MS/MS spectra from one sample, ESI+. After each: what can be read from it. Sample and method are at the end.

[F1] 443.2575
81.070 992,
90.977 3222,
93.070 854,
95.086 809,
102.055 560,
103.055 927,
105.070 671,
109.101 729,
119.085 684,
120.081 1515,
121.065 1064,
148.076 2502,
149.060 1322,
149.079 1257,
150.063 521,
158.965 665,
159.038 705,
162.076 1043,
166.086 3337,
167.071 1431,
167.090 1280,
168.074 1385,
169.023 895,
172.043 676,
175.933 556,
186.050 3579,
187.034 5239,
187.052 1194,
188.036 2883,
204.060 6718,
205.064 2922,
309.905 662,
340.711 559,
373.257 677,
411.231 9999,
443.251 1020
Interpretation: Mass differences fit CH4O to 411.231. No confident formula. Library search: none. RT = 7.2 min

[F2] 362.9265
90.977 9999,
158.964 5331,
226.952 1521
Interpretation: Probably not a sample metabolite as such: salt cluster ion, C5H5O10Na6+. (p = 0.94). RT = 7.5 min

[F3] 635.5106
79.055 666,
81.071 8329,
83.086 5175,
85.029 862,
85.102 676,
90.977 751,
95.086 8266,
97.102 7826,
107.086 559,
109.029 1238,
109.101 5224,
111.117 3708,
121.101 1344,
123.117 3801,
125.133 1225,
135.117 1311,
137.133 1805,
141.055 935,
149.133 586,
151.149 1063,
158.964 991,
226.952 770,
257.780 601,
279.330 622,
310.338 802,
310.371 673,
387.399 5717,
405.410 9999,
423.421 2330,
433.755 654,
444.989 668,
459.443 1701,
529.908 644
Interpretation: Ion formula probably C35H71O9+. (p = 0.78). RT = 7.8 min.
Fragment ions: m/z 79.055 C6H7+; m/z 81.071 C6H9+; m/z 83.086 C6H11+; m/z 85.029 C4H5O2+; m/z 85.102 C6H13+; m/z 95.086 C7H11+; m/z 97.102 C7H13+; m/z 107.086 C8H11+; m/z 109.029 C6H5O2+; m/z 109.101 C8H13+; m/z 111.117 C8H15+; m/z 121.101 C9H13+; m/z 123.117 C9H15+; m/z 125.133 C9H17+; m/z 135.117 C10H15+; m/z 137.133 C10H17+; m/z 141.055 C7H9O3+; m/z 149.133 C11H17+; m/z 151.149 C11H19+; m/z 423.421 C28H55O2+; m/z 459.443 C28H59O4+

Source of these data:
Species: Stachytarpheta cayennensis
Instrument: Q Exactive
Extract: methanol-water (4:1)
Material: plant
Latitude and longitude as deposited: 21.65 N, 158.07 W
Method: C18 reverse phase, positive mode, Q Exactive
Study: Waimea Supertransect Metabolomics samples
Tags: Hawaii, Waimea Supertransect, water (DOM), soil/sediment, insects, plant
